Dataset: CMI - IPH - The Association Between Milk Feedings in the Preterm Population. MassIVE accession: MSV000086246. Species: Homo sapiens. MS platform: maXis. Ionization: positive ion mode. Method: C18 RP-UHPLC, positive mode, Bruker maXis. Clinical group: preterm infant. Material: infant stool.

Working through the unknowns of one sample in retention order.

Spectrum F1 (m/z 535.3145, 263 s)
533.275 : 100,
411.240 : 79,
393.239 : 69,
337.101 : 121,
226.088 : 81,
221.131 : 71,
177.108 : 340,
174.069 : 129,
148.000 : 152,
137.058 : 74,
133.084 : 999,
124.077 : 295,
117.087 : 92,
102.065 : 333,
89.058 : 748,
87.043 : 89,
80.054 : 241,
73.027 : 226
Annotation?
Fragments with one fitting formula: 87.043 C4H7O2+, 73.027 C3H5O2+.

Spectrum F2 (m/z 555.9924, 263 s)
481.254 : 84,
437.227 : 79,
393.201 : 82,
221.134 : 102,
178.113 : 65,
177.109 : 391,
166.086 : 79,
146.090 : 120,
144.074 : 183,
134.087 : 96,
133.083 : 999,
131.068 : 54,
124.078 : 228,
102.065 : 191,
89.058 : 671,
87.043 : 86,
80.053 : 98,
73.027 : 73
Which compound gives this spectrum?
Fragments with one fitting formula: 102.065 C3H8N3O+, 87.043 C4H7O2+, 73.027 C3H5O2+.

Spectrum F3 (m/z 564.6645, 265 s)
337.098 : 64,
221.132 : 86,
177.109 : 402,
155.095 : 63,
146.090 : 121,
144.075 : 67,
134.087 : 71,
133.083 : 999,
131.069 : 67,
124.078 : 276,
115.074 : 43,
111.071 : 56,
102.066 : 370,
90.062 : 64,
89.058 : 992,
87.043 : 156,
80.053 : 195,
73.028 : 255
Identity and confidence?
Fragments with one fitting formula: 102.066 C3H8N3O+, 87.043 C4H7O2+, 73.028 C3H5O2+.

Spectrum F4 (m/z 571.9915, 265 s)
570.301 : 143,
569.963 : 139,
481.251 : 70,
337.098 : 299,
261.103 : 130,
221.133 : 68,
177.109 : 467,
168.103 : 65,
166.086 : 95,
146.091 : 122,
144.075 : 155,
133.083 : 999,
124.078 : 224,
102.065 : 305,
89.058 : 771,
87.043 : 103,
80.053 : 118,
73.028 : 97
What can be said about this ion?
Fragments with one fitting formula: 102.065 C3H8N3O+, 73.028 C3H5O2+.

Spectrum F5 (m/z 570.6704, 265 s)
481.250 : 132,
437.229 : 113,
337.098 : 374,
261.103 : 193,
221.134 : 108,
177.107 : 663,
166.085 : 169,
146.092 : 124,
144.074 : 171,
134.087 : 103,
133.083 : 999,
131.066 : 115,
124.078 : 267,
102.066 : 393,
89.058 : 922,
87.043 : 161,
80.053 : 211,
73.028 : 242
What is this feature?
Fragments with one fitting formula: 146.092 C5H12N3O2+, 89.058 C4H9O2+, 87.043 C4H7O2+, 73.028 C3H5O2+. Possible markers: 89.058 (polyethylene glycol unit).

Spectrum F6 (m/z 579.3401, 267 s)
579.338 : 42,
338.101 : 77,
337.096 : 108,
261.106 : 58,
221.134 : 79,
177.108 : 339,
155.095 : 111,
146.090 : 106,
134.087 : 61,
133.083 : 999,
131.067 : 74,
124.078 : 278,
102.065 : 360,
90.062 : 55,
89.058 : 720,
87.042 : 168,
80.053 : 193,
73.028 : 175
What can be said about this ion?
Fragments with one fitting formula: 102.065 C3H8N3O+, 73.028 C3H5O2+.

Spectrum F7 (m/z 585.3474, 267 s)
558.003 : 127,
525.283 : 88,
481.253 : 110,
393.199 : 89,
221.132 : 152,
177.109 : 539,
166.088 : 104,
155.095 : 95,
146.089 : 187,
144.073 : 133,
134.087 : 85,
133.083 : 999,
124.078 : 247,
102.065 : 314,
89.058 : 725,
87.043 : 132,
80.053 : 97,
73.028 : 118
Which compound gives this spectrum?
Tentative composition C27H53O13+. Another ion of the same compound would help confirm this. Much of the strong signal is not assigned to this ion.

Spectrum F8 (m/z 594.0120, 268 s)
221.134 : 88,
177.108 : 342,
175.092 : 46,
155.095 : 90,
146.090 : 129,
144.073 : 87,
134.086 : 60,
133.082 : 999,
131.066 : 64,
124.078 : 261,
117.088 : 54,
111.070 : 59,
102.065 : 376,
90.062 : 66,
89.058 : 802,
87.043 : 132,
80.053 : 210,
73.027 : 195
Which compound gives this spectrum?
Fragments with one fitting formula: 87.043 C4H7O2+, 73.027 C3H5O2+.

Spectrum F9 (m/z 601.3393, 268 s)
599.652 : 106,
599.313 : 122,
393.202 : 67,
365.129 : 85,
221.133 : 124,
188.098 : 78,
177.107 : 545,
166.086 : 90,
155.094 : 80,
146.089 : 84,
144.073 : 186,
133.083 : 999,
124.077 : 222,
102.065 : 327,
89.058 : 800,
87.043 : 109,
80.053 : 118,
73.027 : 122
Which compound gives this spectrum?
Fragments with one fitting formula: 87.043 C4H7O2+, 73.027 C3H5O2+.

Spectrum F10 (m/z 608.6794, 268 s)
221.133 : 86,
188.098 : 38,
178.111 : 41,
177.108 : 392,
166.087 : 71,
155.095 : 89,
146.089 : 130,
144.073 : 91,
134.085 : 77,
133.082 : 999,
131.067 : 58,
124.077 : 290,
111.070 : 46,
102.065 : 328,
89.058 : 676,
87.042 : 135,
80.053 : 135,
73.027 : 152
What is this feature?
Fragments with one fitting formula: 166.087 C9H12NO2+, 102.065 C3H8N3O+, 73.027 C3H5O2+.

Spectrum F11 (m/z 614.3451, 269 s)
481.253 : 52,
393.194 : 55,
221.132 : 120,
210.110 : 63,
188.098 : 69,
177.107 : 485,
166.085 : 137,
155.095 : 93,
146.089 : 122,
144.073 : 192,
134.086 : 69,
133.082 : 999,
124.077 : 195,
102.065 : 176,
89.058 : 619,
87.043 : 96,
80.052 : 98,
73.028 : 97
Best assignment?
Fragments with one fitting formula: 102.065 C3H8N3O+, 73.028 C3H5O2+.

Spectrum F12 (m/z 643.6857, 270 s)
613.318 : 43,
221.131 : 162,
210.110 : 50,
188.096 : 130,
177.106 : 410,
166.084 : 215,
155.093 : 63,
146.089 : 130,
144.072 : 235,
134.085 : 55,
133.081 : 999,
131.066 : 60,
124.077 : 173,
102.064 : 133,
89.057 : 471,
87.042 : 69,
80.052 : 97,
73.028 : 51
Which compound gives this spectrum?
Fragments with one fitting formula: 124.077 C7H10NO+, 73.028 C3H5O2+.

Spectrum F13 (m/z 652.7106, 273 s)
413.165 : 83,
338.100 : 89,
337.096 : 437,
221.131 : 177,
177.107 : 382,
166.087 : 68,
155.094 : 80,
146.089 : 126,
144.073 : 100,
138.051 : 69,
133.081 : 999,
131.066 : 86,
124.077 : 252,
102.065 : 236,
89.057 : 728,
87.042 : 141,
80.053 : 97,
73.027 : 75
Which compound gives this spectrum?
Fragments with one fitting formula: 166.087 C9H12NO2+, 102.065 C3H8N3O+.

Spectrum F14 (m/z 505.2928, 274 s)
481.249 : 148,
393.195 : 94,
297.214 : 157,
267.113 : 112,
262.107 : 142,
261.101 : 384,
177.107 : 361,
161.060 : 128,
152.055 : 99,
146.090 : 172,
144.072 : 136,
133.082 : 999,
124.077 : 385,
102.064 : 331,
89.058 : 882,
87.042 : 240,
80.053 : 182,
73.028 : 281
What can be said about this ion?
Fragments with one fitting formula: 73.028 C3H5O2+.

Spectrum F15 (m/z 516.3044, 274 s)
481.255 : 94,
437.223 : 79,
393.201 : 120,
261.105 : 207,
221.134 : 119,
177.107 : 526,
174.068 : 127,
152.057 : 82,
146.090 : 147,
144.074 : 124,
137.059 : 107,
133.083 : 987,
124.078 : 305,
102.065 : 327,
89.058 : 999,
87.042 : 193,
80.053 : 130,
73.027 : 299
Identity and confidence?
Fragments with one fitting formula: 102.065 C3H8N3O+, 73.027 C3H5O2+.

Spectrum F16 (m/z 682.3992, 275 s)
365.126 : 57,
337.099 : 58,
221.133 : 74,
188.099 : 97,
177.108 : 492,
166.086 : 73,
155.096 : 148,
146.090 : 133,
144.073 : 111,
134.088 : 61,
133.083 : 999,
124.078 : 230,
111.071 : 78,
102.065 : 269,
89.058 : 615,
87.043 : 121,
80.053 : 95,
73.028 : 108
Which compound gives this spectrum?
Fragments with one fitting formula: 102.065 C3H8N3O+, 87.043 C4H7O2+, 73.028 C3H5O2+.

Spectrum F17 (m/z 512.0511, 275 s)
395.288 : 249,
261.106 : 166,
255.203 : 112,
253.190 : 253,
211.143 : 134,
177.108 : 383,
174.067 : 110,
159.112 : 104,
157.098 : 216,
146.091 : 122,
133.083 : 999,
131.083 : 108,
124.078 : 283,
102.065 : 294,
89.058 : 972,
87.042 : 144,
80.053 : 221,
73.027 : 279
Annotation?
Fragments with one fitting formula: 102.065 C3H8N3O+, 73.027 C3H5O2+.

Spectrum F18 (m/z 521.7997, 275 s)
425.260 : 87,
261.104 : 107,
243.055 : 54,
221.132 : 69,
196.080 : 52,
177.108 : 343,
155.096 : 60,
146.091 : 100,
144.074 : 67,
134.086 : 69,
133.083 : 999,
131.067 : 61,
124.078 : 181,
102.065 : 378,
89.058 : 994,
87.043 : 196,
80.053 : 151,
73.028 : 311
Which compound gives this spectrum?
Fragments with one fitting formula: 102.065 C3H8N3O+, 87.043 C4H7O2+, 73.028 C3H5O2+.

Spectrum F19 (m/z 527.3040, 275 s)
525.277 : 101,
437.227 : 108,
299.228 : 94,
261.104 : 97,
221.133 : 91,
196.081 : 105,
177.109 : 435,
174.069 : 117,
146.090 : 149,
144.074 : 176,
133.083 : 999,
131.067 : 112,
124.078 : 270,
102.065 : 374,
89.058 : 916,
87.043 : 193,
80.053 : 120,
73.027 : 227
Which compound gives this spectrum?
Fragments with one fitting formula: 102.065 C3H8N3O+, 73.027 C3H5O2+.

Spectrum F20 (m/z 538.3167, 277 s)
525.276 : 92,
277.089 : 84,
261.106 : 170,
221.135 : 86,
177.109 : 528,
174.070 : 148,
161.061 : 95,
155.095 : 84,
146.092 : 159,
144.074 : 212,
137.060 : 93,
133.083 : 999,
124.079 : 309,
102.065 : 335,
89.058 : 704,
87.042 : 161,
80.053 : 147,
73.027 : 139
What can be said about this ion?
Fragments with one fitting formula: 146.092 C5H12N3O2+, 102.065 C3H8N3O+.

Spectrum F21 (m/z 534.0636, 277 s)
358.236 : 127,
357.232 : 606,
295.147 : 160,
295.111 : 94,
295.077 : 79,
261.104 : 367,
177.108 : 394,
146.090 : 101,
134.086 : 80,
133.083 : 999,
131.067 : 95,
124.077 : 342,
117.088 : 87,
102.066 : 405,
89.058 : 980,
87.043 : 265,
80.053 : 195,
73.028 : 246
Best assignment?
Fragments with one fitting formula: 102.066 C3H8N3O+, 87.043 C4H7O2+, 73.028 C3H5O2+.

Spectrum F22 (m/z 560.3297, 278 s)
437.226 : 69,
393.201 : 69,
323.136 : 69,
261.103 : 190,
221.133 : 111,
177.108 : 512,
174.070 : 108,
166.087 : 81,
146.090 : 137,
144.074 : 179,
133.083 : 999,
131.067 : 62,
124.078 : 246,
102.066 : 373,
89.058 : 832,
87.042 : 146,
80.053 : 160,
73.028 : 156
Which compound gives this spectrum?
Fragments with one fitting formula: 102.066 C3H8N3O+, 73.028 C3H5O2+.

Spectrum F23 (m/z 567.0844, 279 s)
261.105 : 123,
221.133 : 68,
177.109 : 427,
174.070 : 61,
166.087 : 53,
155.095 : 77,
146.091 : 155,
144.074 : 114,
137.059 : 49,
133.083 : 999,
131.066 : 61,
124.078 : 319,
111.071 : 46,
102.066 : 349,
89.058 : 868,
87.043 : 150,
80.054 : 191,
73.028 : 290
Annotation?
Fragments with one fitting formula: 146.091 C5H12N3O2+, 87.043 C4H7O2+, 73.028 C3H5O2+.

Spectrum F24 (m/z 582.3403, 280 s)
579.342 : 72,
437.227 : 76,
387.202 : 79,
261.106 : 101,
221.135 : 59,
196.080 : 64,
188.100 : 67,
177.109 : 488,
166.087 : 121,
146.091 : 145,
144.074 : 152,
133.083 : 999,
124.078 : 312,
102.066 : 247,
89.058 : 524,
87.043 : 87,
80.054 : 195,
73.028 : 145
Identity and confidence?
Fragments with one fitting formula: 166.087 C9H12NO2+, 146.091 C5H12N3O2+, 89.058 C4H9O2+, 73.028 C3H5O2+. Possible markers: 89.058 (polyethylene glycol unit).

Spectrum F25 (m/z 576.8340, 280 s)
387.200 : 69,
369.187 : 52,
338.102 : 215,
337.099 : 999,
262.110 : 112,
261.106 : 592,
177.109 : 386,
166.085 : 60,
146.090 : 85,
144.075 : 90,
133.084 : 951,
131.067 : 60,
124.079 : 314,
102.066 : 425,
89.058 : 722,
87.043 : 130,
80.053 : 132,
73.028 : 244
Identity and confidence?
Fragments with one fitting formula: 102.066 C3H8N3O+, 87.043 C4H7O2+, 73.028 C3H5O2+.
